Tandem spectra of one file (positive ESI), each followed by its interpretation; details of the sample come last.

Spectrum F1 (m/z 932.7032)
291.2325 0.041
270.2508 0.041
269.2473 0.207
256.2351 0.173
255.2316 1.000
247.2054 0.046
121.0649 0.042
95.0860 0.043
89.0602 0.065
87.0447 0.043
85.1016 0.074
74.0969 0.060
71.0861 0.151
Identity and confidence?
By mass alone: 89.0602 C4H9O2+, 85.1016 C6H13+, 74.0969 C4H12N+. Retention time: 11.7 min.

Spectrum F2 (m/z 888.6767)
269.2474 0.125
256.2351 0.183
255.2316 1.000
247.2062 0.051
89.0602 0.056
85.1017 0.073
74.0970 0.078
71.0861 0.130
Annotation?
By mass alone: 89.0602 C4H9O2+, 85.1017 C6H13+. Retention time: 11.7 min.

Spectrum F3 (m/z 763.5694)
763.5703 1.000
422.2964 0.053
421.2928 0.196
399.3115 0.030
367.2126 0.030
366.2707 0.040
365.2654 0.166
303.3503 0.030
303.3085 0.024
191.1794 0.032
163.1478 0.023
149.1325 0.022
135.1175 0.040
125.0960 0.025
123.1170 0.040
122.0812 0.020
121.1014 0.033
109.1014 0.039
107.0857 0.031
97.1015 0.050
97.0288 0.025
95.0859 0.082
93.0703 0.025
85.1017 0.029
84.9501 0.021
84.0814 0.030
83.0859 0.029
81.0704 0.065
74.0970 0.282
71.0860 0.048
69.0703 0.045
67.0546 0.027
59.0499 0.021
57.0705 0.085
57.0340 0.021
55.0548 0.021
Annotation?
By mass alone: 149.1325 C11H17+, 125.0960 C8H13O+, 122.0812 C4H12NO3+, 109.1014 C8H13+, 107.0857 C8H11+, 97.1015 C7H13+, 97.0288 C5H5O2+, 95.0859 C7H11+, 93.0703 C7H9+, 85.1017 C6H13+, 83.0859 C6H11+, 81.0704 C6H9+, 74.0970 C4H12N+, 71.0860 C5H11+, 69.0703 C5H9+, 67.0546 C5H7+, 57.0340 C3H5O+, 55.0548 C4H7+. Retention time: 11.7 min.

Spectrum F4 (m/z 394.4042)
394.4029 0.090 precursor
217.8292 0.189
195.1228 0.071
173.1321 0.098
161.1321 0.089 C12H17+
159.1166 0.324
157.1006 0.077
147.1167 0.246
145.1013 0.317
133.1012 0.203
133.0860 0.098
131.0853 0.079
123.1170 0.153
121.1013 0.078
119.0859 0.066 C9H11+
118.1229 0.918 C6H16NO+
111.1171 0.278 C8H15+
109.1015 0.281 C8H13+
107.0858 0.116 C8H11+
105.0701 0.123 C8H9+
100.1124 0.066 C6H14N+
97.1015 0.376 C7H13+
95.0859 0.431 C7H11+
93.0702 0.147 C7H9+
91.0544 0.067 C7H7+
89.0602 0.241
86.0969 0.421 C5H12N+
85.1017 0.142 C6H13+
83.0861 0.506 C6H11+
81.0705 0.500 C6H9+
74.0970 0.477 C4H12N+
71.0862 0.225 C5H11+
69.0705 1.000 C5H9+
67.0550 0.179 C5H7+
57.0706 0.421 C4H9+
55.0550 0.275 C4H7+
Best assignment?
Ion formula probably C26H52NO+. Estimated probability 0.65. Retention time: 11.7 min.

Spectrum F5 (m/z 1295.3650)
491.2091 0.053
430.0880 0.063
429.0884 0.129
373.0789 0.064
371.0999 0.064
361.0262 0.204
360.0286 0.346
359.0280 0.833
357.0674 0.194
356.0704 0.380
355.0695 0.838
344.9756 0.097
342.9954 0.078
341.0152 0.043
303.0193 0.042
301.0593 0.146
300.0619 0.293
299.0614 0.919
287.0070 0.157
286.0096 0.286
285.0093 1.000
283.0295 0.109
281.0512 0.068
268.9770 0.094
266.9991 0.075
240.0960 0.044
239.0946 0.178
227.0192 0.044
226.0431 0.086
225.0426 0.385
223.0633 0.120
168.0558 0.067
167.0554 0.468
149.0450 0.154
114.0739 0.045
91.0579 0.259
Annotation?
Reads as siloxane background ion. Estimated probability 0.95. Retention time: 11.7 min.

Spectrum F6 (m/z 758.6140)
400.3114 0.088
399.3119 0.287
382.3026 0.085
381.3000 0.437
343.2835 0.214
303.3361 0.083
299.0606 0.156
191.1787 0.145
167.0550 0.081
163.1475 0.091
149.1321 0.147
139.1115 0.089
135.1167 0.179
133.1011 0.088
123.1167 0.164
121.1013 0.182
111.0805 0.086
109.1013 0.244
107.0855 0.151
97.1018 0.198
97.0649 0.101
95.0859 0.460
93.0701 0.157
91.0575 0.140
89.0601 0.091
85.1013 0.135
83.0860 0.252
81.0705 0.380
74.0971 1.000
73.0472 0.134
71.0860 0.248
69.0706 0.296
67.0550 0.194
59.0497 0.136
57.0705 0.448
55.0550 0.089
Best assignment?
By mass alone: 139.1115 C9H15O+, 111.0805 C7H11O+, 109.1013 C8H13+, 107.0855 C8H11+, 97.0649 C6H9O+, 95.0859 C7H11+, 93.0701 C7H9+, 89.0601 C4H9O2+, 85.1013 C6H13+, 83.0860 C6H11+, 71.0860 C5H11+, 59.0497 C3H7O+. Retention time: 11.7 min.

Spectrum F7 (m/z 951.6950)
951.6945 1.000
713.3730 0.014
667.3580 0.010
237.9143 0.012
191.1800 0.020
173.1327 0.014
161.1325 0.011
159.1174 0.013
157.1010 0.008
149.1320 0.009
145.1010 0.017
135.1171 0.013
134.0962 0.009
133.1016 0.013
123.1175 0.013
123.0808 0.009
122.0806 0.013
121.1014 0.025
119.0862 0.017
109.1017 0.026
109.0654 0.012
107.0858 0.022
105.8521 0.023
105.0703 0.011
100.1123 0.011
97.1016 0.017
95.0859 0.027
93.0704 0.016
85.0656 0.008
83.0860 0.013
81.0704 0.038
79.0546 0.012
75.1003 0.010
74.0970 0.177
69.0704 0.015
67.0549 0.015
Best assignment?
By mass alone: 173.1327 C13H17+, 161.1325 C12H17+, 123.0808 C8H11O+, 109.1017 C8H13+, 109.0654 C7H9O+, 107.0858 C8H11+, 105.0703 C8H9+, 100.1123 C6H14N+, 97.1016 C7H13+, 95.0859 C7H11+, 93.0704 C7H9+, 83.0860 C6H11+, 81.0704 C6H9+, 79.0546 C6H7+, 69.0704 C5H9+. Retention time: 11.7 min.

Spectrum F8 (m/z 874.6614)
256.2352 0.189
255.2317 1.000 C16H31O2+
147.0806 0.042 C10H11O+
135.0805 0.097 C9H11O+
121.0649 0.130 C8H9O+
89.0602 0.050
74.0970 0.062
71.0862 0.069 C5H11+
What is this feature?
Ion formula probably C48H92NO12+. This ion alone may not settle the call. Estimated probability 0.66. Retention time: 11.7 min.

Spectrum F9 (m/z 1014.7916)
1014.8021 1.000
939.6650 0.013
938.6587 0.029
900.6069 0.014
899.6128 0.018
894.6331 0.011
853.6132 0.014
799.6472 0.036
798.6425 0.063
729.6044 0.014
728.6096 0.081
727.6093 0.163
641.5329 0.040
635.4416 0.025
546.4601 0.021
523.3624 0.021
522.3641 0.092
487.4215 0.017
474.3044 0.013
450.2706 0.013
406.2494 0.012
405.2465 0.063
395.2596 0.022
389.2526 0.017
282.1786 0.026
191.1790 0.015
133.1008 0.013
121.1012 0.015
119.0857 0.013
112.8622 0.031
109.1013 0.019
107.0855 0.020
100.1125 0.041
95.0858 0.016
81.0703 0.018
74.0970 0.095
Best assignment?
By mass alone: 119.0857 C9H11+, 109.1013 C8H13+, 107.0855 C8H11+, 100.1125 C6H14N+, 95.0858 C7H11+, 81.0703 C6H9+. Retention time: 11.7 min.

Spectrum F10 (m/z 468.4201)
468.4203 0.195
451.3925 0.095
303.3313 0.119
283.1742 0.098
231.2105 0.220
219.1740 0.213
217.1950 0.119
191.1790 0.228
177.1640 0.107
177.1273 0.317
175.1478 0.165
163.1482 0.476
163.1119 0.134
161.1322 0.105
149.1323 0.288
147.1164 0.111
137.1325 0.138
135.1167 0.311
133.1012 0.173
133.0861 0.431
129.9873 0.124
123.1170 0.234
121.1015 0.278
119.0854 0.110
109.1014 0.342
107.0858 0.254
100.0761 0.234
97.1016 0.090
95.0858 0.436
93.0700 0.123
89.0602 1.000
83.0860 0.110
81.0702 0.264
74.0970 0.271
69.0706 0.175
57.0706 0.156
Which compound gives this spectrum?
By mass alone: 163.1482 C12H19+, 163.1119 C11H15O+, 161.1322 C12H17+, 149.1323 C11H17+, 137.1325 C10H17+, 119.0854 C9H11+, 109.1014 C8H13+, 107.0858 C8H11+, 100.0761 C5H10NO+, 97.1016 C7H13+, 95.0858 C7H11+, 93.0700 C7H9+, 89.0602 C4H9O2+, 83.0860 C6H11+, 81.0702 C6H9+. Retention time: 11.7 min.

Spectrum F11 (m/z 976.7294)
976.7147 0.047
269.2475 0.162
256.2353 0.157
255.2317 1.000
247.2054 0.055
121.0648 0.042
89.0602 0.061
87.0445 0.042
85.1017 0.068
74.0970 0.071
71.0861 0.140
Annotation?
By mass alone: 89.0602 C4H9O2+, 85.1017 C6H13+, 74.0970 C4H12N+. Retention time: 11.7 min.

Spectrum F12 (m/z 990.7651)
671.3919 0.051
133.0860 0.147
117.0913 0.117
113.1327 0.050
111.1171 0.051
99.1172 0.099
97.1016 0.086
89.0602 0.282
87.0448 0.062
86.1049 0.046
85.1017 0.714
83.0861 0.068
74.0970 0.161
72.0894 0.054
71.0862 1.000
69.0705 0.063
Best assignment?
By mass alone: 117.0913 C6H13O2+, 113.1327 C8H17+, 111.1171 C8H15+, 99.1172 C7H15+, 97.1016 C7H13+, 89.0602 C4H9O2+, 85.1017 C6H13+, 83.0861 C6H11+. Retention time: 11.6 min.

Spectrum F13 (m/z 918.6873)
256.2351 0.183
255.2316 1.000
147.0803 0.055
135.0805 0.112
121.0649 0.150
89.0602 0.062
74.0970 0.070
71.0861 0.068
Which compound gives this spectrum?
By mass alone: 147.0803 C10H11O+, 135.0805 C9H11O+, 121.0649 C8H9O+, 89.0602 C4H9O2+, 74.0970 C4H12N+. Retention time: 11.6 min.

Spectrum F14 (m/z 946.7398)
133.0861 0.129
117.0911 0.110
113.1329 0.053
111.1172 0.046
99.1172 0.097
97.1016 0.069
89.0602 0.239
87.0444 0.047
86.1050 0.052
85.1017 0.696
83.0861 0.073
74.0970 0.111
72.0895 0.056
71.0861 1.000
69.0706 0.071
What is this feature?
By mass alone: 117.0911 C6H13O2+, 113.1329 C8H17+, 99.1172 C7H15+, 97.1016 C7H13+, 89.0602 C4H9O2+, 85.1017 C6H13+, 83.0861 C6H11+. Retention time: 11.6 min.

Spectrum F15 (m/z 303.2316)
303.2315 1.000 precursor
285.2214 0.122 C20H29O+
257.2256 0.082
255.2106 0.043 C19H27+
189.1272 0.095 C13H17O+
187.1474 0.040 C14H19+
176.1155 0.040
175.1118 0.396 C12H15O+
173.1321 0.041 C13H17+
163.1109 0.039 C11H15O+
161.0955 0.049 C11H13O+
159.1167 0.041
149.1326 0.039 C11H17+
149.0961 0.278 C10H13O+
147.1169 0.086
145.1013 0.036
135.1169 0.053
133.1015 0.047
123.1169 0.127
121.1013 0.128
119.0855 0.042 C9H11+
111.1172 0.049 C8H15+
109.1016 0.106 C8H13+
107.0857 0.089 C8H11+
95.0859 0.073 C7H11+
93.0703 0.053 C7H9+
91.0546 0.075 C7H7+
81.0702 0.050 C6H9+
81.0530 0.040
80.0500 0.877
71.0860 0.069 C5H11+
69.0706 0.110 C5H9+
57.0706 0.168 C4H9+
Best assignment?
Ion formula C20H31O2+; adduct and structure open. Estimated probability 1.00. Retention time: 11.7 min.
Candidates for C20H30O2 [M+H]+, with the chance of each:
C=CC1(C)C=C2CCC3C(C)(C(=O)O)CCCC3(C)C2CC1: 0.12
none of these: 0.88

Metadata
Source given for the study: environmental samples
Mass spectrometer: Q Exactive HF
Preparation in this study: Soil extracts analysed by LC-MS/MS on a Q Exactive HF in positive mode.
Method: positive mode LC-MS/MS, Q Exactive HF
Material: forest soil
Setting: forest
Dataset: Tuebingen Forest Soil Meta-Metabolome
